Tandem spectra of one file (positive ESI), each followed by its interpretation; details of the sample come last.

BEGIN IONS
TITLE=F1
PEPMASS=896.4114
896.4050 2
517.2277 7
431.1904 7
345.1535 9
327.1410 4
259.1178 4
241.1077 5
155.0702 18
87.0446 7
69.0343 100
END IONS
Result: [M+NH4]+ of C40H62O21, probably CC(O)CC(=O)OC(C)CC(=O)OC(C)CC(=O)OC(C)CC(=O)OC(C)CC(=O)OC(C)CC(=O)OC(C)CC(=O)OC(C)CC(=O)OC(C)CC(=O)OC(C)CC(=O)O. Likely class: Carboxylic acids and derivatives. Collision energy 27.5.
Structure candidates for C40H62O21 [M+NH4]+, most likely first: CC(O)CC(=O)OC(C)CC(=O)OC(C)CC(=O)OC(C)CC(=O)OC(C)CC(=O)OC(C)CC(=O)OC(C)CC(=O)OC(C)CC(=O)OC(C)CC(=O)OC(C)CC(=O)O (0.71); none of these (0.29)
Assigned peaks: m/z 69.0343 C4H5O+; m/z 87.0446 C4H7O2+; m/z 155.0702 C8H11O3+; m/z 241.1077 C12H17O5+; m/z 259.1178 C12H19O6+; m/z 345.1535 C16H25O8+; m/z 431.1904 C20H31O10+; m/z 517.2277 C24H37O12+; m/z 896.4050 C40H66NO21+ precursor

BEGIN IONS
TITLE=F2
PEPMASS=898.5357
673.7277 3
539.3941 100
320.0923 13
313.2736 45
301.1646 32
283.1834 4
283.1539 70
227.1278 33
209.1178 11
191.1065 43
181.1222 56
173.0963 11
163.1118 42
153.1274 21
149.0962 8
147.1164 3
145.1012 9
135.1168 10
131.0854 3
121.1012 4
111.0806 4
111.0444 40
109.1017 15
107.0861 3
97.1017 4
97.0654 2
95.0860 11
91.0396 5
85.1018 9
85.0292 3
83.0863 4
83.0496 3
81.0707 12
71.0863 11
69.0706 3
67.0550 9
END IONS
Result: Low-mass fragments fit 163.1118 C11H15O+, 153.1274 C10H17O+, 149.0962 C10H13O+, 145.1012 C11H13+, 135.1168 C10H15+, 111.0444 C6H7O2+, 109.1017 C8H13+, 95.0860 C7H11+, 85.1018 C6H13+. Collision energy 27.5.

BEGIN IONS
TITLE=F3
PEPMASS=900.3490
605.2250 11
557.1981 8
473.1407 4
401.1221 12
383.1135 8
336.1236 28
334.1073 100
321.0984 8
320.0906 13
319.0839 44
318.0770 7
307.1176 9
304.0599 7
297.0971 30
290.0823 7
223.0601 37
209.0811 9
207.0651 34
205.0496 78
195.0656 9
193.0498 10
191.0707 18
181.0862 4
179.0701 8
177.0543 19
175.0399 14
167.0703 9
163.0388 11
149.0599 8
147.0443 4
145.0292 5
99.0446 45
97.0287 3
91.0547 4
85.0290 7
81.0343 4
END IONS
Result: Low-mass fragments fit 99.0446 C5H7O2+, 85.0290 C4H5O2+. Collision energy 27.5.

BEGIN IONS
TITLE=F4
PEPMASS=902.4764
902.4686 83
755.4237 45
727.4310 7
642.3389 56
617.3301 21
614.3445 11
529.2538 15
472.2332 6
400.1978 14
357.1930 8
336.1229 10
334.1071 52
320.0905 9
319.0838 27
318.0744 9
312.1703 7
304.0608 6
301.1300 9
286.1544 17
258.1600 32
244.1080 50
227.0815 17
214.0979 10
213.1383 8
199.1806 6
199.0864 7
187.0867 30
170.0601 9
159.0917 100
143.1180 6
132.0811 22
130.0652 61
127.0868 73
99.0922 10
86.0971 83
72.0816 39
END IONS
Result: Low-mass fragments fit 159.0917 C10H11N2+, 143.1180 C7H15N2O+, 132.0811 C9H10N+, 130.0652 C9H8N+, 127.0868 C6H11N2O+, 99.0922 C5H11N2+, 86.0971 C5H12N+. Possible markers: 159.0917 (tryptophan immonium), 130.0652 (indole methylene), 86.0971 (leucine or isoleucine immonium). Collision energy 27.5.

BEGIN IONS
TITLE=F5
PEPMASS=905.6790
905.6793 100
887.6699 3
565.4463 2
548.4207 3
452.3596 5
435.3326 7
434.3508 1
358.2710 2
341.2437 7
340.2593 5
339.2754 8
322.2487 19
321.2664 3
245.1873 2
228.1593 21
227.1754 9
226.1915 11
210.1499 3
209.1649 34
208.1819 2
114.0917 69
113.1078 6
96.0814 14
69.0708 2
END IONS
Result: Low-mass fragments fit 114.0917 C6H12NO+, 113.1078 C6H13N2+, 96.0814 C6H10N+. Collision energy 27.5.

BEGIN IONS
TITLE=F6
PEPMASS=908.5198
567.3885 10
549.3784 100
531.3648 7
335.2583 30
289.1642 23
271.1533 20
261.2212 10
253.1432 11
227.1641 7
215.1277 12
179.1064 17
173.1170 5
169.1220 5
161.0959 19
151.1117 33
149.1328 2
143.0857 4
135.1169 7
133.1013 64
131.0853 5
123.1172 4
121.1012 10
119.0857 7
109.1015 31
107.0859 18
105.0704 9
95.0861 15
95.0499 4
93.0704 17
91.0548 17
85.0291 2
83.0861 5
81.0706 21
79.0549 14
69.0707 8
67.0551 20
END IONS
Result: Low-mass fragments fit 151.1117 C10H15O+, 135.1169 C10H15+, 133.1013 C10H13+, 121.1012 C9H13+, 119.0857 C9H11+, 109.1015 C8H13+, 107.0859 C8H11+, 105.0704 C8H9+, 95.0861 C7H11+, 93.0704 C7H9+, 91.0548 C7H7+, 83.0861 C6H11+, 81.0706 C6H9+, 79.0549 C6H7+. Possible markers: 91.0548 (benzyl or tropylium). Collision energy 27.5.

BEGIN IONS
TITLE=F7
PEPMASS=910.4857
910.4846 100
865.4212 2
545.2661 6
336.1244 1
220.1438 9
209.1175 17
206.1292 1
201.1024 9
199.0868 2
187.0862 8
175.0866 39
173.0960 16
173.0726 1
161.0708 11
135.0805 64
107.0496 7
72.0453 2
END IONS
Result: Low-mass fragments fit 135.0805 C9H11O+, 107.0496 C7H7O+. Collision energy 27.5.

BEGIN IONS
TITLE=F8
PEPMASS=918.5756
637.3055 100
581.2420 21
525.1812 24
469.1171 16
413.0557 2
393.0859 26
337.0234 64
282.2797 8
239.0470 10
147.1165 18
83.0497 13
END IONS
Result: Low-mass fragments fit 147.1165 C11H15+, 83.0497 C5H7O+. Collision energy 27.5.

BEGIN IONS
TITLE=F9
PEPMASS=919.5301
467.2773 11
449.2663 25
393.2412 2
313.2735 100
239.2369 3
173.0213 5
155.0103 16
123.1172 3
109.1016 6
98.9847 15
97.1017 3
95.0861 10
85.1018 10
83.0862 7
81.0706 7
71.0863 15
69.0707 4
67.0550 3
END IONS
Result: Low-mass fragments fit 109.1016 C8H13+, 95.0861 C7H11+, 85.1018 C6H13+, 83.0862 C6H11+, 81.0706 C6H9+, 71.0863 C5H11+. Collision energy 27.5.

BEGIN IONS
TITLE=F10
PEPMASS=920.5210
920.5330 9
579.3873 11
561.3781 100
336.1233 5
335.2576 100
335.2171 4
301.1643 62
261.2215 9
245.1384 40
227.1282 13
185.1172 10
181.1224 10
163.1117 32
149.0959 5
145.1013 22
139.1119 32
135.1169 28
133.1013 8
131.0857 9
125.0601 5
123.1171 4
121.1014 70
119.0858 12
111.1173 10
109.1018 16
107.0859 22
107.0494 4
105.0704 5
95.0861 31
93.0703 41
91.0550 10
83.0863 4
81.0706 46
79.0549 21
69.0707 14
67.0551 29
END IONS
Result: C45H78NO18+; most likely C45H74O18 as [M+NH4]+. No structure assigned. Collision energy 27.5.
Assigned peaks: m/z 67.0551 C5H7+; m/z 69.0707 C5H9+; m/z 79.0549 C6H7+; m/z 81.0706 C6H9+; m/z 91.0550 C7H7+; m/z 93.0703 C7H9+; m/z 95.0861 C7H11+; m/z 105.0704 C8H9+; m/z 107.0494 C7H7O+; m/z 107.0859 C8H11+; m/z 109.1018 C8H13+; m/z 111.1173 C8H15+; m/z 119.0858 C9H11+; m/z 121.1014 C9H13+; m/z 123.1171 C9H15+; m/z 125.0601 C7H9O2+; m/z 131.0857 C10H11+; m/z 133.1013 C10H13+; m/z 135.1169 C10H15+; m/z 139.1119 C9H15O+; m/z 145.1013 C11H13+; m/z 149.0959 C10H13O+; m/z 163.1117 C11H15O+; m/z 181.1224 C11H17O2+; m/z 185.1172 C10H17O3+; m/z 227.1282 C12H19O4+; m/z 245.1384 C12H21O5+; m/z 261.2215 C18H29O+; m/z 301.1643 C15H25O6+; m/z 335.2576 C21H35O3+; m/z 336.1233 C20H18NO4+; m/z 561.3781 C33H53O7+; m/z 579.3873 C33H55O8+; m/z 920.5330 C45H78NO18+ precursor

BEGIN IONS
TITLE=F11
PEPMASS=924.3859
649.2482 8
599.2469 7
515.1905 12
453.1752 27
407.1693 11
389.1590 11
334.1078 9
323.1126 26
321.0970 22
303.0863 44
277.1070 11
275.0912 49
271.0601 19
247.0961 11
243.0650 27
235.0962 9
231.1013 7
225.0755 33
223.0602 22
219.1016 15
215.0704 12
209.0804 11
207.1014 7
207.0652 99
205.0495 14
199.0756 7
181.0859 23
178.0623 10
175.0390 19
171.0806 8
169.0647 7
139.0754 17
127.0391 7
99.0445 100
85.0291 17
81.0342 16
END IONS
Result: Low-mass fragments fit 127.0391 C6H7O3+, 99.0445 C5H7O2+, 85.0291 C4H5O2+, 81.0342 C5H5O+. Collision energy 27.5.

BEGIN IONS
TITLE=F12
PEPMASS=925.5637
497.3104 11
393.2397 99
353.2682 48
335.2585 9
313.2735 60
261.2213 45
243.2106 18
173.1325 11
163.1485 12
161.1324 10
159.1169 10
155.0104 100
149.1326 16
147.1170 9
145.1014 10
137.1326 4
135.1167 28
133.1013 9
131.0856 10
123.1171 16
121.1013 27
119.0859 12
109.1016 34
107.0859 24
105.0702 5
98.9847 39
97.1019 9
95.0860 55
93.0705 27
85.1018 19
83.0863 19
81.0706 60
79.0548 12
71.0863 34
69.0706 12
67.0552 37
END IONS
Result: Low-mass fragments fit 173.1325 C13H17+, 163.1485 C12H19+, 161.1324 C12H17+, 159.1169 C12H15+, 149.1326 C11H17+, 147.1170 C11H15+, 145.1014 C11H13+, 135.1167 C10H15+, 133.1013 C10H13+, 131.0856 C10H11+, 123.1171 C9H15+, 121.1013 C9H13+, 119.0859 C9H11+, 109.1016 C8H13+, 107.0859 C8H11+, 97.1019 C7H13+, 95.0860 C7H11+, 93.0705 C7H9+, 85.1018 C6H13+, 83.0863 C6H11+, 81.0706 C6H9+, 79.0548 C6H7+, 69.0706 C5H9+. Collision energy 27.5.

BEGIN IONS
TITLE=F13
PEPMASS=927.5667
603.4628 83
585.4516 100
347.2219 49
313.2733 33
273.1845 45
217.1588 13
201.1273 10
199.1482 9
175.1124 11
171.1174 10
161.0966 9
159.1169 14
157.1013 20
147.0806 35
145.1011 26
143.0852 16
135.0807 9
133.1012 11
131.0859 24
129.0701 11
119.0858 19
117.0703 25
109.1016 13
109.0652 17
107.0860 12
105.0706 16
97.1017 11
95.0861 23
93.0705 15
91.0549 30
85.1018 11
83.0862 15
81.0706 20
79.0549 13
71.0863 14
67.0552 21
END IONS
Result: Neutral losses: C12H20O10 to 603.4628. Low-mass fragments fit 171.1174 C13H15+, 159.1169 C12H15+, 157.1013 C12H13+, 145.1011 C11H13+, 143.0852 C11H11+, 135.0807 C9H11O+, 133.1012 C10H13+, 131.0859 C10H11+, 129.0701 C10H9+, 119.0858 C9H11+, 117.0703 C9H9+, 109.1016 C8H13+, 109.0652 C7H9O+, 107.0860 C8H11+, 105.0706 C8H9+, 97.1017 C7H13+, 95.0861 C7H11+, 93.0705 C7H9+, 91.0549 C7H7+, 85.1018 C6H13+, 83.0862 C6H11+, 81.0706 C6H9+, 79.0549 C6H7+. Possible markers: 91.0549 (benzyl or tropylium). Collision energy 27.5.

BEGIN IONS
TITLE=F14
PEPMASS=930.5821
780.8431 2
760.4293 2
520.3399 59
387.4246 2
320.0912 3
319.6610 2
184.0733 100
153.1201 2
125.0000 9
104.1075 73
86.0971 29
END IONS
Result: Low-mass fragments fit 104.1075 C5H14NO+, 86.0971 C5H12N+. Possible markers: 104.1075 (choline). Collision energy 27.5.

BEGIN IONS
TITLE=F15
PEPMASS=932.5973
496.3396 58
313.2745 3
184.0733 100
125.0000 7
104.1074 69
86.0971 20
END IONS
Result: Low-mass fragments fit 104.1074 C5H14NO+, 86.0971 C5H12N+. Possible markers: 104.1074 (choline). Collision energy 27.5.

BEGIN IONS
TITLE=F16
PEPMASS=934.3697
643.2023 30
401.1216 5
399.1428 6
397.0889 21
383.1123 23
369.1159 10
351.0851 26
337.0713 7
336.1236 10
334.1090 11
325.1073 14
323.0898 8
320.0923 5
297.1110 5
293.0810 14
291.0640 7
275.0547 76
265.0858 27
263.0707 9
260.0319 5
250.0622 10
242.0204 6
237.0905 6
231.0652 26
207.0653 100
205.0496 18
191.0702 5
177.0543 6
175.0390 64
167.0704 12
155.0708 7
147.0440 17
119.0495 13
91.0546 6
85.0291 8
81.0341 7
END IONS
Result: Low-mass fragments fit 155.0708 C8H11O3+, 91.0546 C7H7+, 85.0291 C4H5O2+, 81.0341 C5H5O+. Collision energy 27.5.

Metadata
Study organism: Coptis chinensis
MS platform: Q Exactive
Title: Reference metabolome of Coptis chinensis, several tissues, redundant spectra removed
